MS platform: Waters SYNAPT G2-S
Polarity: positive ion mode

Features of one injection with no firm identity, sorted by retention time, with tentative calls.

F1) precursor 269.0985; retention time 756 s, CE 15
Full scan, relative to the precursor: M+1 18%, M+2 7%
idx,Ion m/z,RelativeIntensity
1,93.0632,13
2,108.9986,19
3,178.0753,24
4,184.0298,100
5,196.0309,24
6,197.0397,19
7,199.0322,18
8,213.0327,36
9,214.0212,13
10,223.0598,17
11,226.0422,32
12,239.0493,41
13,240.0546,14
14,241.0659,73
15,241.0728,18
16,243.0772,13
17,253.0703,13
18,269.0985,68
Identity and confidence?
Ion formula probably C17H17OS+. Some main peaks are unassigned, so the spectrum may be mixed.

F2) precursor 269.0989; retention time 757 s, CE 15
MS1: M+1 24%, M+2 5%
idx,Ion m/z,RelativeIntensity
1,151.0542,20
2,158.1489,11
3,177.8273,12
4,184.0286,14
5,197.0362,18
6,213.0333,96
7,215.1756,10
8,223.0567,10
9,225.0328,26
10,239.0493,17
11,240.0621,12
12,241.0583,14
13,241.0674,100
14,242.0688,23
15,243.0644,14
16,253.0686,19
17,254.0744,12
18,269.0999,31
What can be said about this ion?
[M+H]+ of C17H16OS; best candidate, uncertain: 2,4-Diethyl-thioxanthen-9-one, CCc1cc(CC)c2sc3ccccc3c(=O)c2c1. Some main peaks are unassigned, so the spectrum may be mixed.

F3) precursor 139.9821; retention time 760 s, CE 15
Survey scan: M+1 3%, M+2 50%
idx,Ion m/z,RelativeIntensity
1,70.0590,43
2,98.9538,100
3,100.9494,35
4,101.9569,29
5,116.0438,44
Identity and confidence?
Reads as inorganic or metal-containing ion. A better scan would help confirm this. Confidence 0.78.

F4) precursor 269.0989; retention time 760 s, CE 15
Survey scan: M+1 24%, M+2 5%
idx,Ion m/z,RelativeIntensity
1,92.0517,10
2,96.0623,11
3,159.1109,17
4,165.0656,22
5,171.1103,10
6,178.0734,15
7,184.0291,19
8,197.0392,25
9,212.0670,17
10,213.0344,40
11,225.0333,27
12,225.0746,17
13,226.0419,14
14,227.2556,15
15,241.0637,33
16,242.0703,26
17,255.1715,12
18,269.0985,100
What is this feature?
[M+H]+ of C17H16OS; best candidate, uncertain: 2,4-Diethyl-thioxanthen-9-one, CCc1cc(CC)c2sc3ccccc3c(=O)c2c1.

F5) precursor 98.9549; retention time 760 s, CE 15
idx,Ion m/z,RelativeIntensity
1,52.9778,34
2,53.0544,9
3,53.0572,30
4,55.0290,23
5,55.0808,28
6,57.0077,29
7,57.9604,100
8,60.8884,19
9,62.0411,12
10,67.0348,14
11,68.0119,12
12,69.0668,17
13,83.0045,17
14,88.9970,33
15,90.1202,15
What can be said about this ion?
No formula scored well. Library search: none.

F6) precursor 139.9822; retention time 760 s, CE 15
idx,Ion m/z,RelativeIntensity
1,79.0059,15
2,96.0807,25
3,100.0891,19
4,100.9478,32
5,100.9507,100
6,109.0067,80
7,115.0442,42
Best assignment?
Reads as inorganic or metal-containing ion. A better scan would help confirm this. Confidence 0.78.

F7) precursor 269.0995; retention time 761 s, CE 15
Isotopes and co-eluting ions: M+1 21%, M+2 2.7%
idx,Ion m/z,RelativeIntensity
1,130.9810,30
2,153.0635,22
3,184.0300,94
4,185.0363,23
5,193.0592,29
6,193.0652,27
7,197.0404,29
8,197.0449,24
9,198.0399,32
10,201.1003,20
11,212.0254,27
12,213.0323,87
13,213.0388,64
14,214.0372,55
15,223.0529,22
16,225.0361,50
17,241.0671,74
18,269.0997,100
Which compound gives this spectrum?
Ion formula probably C17H17OS+. Some main peaks are unassigned, so the spectrum may be mixed.

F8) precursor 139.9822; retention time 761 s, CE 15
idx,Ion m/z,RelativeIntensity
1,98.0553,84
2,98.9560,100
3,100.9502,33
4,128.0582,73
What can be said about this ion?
Reads as inorganic or metal-containing ion. A better scan would help confirm this. Confidence 0.78.

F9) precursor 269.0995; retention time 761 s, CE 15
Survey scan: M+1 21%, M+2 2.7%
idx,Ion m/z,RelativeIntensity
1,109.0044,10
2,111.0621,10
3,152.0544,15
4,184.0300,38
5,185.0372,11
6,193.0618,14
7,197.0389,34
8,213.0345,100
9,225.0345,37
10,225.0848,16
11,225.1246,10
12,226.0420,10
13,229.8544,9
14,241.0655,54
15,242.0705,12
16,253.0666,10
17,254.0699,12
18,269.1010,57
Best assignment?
[M+H]+ of C17H16OS; best candidate, uncertain: 2,4-Diethyl-thioxanthen-9-one, CCc1cc(CC)c2sc3ccccc3c(=O)c2c1. Confidence 0.63.
Ranked candidates for C17H16OS [M+H]+: 2,4-Diethyl-thioxanthen-9-one, CCc1cc(CC)c2sc3ccccc3c(=O)c2c1 (63%); not listed (37%)
Fragment ions: 193.0618 = C14H9O+ (loss of C3H8S); 197.0389 = C13H9S+ (loss of C4H8O); 213.0345 = C13H9OS+ (loss of C4H8); 225.0345 = C14H9OS+ (loss of C3H8); 225.1246 = C16H17O+ (loss of CS); 241.0655 = C15H13OS+ (loss of C2H4); 253.0666 = C16H13OS+ (loss of CH4); 269.1010 = precursor

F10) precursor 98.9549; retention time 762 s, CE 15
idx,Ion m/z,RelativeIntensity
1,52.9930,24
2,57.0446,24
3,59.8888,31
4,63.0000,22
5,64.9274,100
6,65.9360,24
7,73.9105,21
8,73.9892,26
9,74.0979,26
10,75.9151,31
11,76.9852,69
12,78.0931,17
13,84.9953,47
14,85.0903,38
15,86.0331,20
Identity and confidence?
No formula scored well. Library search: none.

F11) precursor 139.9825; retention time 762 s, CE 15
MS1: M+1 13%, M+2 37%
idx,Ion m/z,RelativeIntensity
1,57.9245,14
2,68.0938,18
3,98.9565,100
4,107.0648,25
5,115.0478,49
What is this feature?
Reads as inorganic or metal-containing ion. A better scan would help confirm this. Confidence 0.78.

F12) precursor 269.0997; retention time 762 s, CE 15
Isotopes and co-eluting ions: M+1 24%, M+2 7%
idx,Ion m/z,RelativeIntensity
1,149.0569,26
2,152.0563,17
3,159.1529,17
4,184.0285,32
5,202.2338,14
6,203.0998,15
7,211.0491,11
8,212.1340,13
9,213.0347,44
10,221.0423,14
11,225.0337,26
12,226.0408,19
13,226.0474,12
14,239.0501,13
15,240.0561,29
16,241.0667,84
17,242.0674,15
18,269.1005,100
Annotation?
[M+H]+ of C17H16OS; probably 2,4-Diethyl-thioxanthen-9-one, CCc1cc(CC)c2sc3ccccc3c(=O)c2c1 or a near isomer.

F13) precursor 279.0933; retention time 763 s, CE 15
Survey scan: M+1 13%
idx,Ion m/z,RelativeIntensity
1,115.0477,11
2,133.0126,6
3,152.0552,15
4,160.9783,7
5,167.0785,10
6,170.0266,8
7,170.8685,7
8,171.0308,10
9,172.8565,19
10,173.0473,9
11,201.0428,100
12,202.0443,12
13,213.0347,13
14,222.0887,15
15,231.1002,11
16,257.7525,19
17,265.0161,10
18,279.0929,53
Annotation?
Ion formula probably C18H16OP+. Some main peaks are unassigned, so the spectrum may be mixed.

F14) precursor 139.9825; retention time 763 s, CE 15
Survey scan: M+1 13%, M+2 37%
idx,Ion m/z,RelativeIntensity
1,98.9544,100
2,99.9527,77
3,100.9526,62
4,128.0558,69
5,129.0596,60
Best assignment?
Reads as inorganic or metal-containing ion. A better scan would help confirm this. Confidence 0.78.

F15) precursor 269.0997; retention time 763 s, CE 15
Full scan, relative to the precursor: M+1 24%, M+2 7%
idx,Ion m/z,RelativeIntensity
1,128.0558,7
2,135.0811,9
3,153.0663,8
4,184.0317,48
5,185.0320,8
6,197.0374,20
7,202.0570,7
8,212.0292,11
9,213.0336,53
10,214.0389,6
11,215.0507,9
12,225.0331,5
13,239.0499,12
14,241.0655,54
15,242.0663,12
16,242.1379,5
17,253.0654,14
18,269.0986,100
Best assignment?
[M+H]+ of C17H16OS; best candidate, uncertain: 2,4-Diethyl-thioxanthen-9-one, CCc1cc(CC)c2sc3ccccc3c(=O)c2c1. A better scan would help confirm this. Confidence 0.59.
Ranked candidates for C17H16OS [M+H]+: 2,4-Diethyl-thioxanthen-9-one, CCc1cc(CC)c2sc3ccccc3c(=O)c2c1 (59%); not listed (41%)
Fragment ions: 135.0811 = C9H11O+; 213.0336 = C13H9OS+ (loss of C4H8); 215.0507 = C13H11OS+ (loss of C4H6); 239.0499 = C15H11OS+ (loss of C2H6); 241.0655 = C15H13OS+ (loss of C2H4); 253.0654 = C16H13OS+ (loss of CH4); 269.0986 = precursor

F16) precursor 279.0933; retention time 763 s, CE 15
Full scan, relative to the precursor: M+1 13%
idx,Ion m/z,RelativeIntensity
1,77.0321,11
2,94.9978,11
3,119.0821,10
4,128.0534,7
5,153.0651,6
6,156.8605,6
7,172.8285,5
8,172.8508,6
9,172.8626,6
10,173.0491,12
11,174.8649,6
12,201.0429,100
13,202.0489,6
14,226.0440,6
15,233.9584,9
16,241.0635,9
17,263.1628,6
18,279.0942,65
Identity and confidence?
Ion formula C18H16OP+; adduct and structure open. Some main peaks are unassigned, so the spectrum may be mixed.

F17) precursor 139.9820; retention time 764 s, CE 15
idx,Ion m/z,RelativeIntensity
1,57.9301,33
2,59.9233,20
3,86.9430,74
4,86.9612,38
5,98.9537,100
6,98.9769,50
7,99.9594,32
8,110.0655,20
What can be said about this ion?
Reads as inorganic or metal-containing ion. A better scan would help confirm this. Confidence 0.78.

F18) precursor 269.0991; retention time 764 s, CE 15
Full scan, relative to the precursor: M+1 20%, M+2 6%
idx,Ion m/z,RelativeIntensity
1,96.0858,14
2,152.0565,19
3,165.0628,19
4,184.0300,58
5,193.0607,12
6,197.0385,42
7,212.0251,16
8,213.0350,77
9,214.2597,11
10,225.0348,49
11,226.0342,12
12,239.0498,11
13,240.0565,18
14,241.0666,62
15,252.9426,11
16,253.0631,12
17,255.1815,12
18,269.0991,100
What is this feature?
Ion formula probably C17H17OS+. A better scan would help confirm this.

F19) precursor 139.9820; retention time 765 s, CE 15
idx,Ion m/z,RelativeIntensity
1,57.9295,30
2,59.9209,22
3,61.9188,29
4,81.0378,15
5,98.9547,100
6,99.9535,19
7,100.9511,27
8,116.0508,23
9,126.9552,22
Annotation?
Reads as inorganic or metal-containing ion. Confidence 0.80.

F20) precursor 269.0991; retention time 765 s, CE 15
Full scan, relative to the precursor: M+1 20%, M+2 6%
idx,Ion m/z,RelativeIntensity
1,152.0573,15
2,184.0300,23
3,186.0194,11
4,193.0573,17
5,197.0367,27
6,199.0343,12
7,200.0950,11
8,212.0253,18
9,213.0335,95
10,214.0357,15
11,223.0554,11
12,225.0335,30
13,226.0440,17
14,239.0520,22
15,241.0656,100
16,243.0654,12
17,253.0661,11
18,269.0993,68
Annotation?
[M+H]+ of C17H16OS; best candidate, uncertain: 2,4-Diethyl-thioxanthen-9-one, CCc1cc(CC)c2sc3ccccc3c(=O)c2c1. A better scan would help confirm this. Confidence 0.50.
Ranked candidates for C17H16OS [M+H]+: 2,4-Diethyl-thioxanthen-9-one, CCc1cc(CC)c2sc3ccccc3c(=O)c2c1 (50%); 1,2-diethylthioxanthen-9-one, CCc1ccc2sc3ccccc3c(=O)c2c1CC (5%); not listed (45%)
Fragment ions: 213.0335 = C13H9OS+ (loss of C4H8); 223.0554 = C15H11S+ (loss of C2H6O); 225.0335 = C14H9OS+ (loss of C3H8); 239.0520 = C15H11OS+ (loss of C2H6); 241.0656 = C15H13OS+ (loss of C2H4); 253.0661 = C16H13OS+ (loss of CH4); 269.0993 = precursor

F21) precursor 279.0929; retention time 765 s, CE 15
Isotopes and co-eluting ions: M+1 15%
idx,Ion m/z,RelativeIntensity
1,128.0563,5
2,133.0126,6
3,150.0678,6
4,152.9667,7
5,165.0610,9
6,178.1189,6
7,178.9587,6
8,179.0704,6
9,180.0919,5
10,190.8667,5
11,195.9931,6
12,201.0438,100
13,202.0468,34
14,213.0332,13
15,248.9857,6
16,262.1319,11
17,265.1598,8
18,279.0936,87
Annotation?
[M+H]+ of C18H15OP; best candidate, uncertain: Triphenylphosphine oxide, O=P(c1ccccc1)(c1ccccc1)c1ccccc1. Confidence 0.62.
Ranked candidates for C18H15OP [M+H]+: Triphenylphosphine oxide, O=P(c1ccccc1)(c1ccccc1)c1ccccc1 (62%); not listed (38%)
Fragment ions: 201.0438 = C12H10OP+ (loss of C6H6); 279.0936 = precursor

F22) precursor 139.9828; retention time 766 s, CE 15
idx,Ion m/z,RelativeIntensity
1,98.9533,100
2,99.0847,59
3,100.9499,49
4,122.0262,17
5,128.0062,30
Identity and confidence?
Reads as inorganic or metal-containing ion. A better scan would help confirm this. Confidence 0.78.

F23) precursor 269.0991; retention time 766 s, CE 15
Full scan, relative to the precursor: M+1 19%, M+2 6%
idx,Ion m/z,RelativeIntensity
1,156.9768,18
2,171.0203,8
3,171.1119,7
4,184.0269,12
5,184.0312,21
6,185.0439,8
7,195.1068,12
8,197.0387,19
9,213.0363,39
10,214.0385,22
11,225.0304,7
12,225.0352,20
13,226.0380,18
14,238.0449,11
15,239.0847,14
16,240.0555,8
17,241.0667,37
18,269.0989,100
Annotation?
[M+H]+ of C17H16OS; best candidate, uncertain: 2,4-Diethyl-thioxanthen-9-one, CCc1cc(CC)c2sc3ccccc3c(=O)c2c1.

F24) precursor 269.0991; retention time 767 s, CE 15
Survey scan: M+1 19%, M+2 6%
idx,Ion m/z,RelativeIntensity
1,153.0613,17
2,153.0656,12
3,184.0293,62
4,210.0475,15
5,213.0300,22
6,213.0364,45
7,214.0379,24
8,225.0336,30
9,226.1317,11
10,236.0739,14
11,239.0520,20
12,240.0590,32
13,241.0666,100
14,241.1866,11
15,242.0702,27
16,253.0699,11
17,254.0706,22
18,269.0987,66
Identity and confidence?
[M+H]+ of C17H16OS; best candidate, uncertain: 2,4-Diethyl-thioxanthen-9-one, CCc1cc(CC)c2sc3ccccc3c(=O)c2c1. Confidence 0.63.
Ranked candidates for C17H16OS [M+H]+: 2,4-Diethyl-thioxanthen-9-one, CCc1cc(CC)c2sc3ccccc3c(=O)c2c1 (63%); not listed (37%)
Fragment ions: 213.0364 = C13H9OS+ (loss of C4H8); 225.0336 = C14H9OS+ (loss of C3H8); 239.0520 = C15H11OS+ (loss of C2H6); 241.0666 = C15H13OS+ (loss of C2H4); 253.0699 = C16H13OS+ (loss of CH4); 269.0987 = precursor

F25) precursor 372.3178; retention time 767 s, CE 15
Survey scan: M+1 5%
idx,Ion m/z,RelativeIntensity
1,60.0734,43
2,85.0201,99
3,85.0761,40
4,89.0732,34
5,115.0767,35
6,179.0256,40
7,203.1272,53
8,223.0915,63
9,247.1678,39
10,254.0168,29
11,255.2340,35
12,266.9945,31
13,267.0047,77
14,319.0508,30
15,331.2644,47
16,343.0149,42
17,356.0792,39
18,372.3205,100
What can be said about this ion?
No formula scored well. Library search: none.
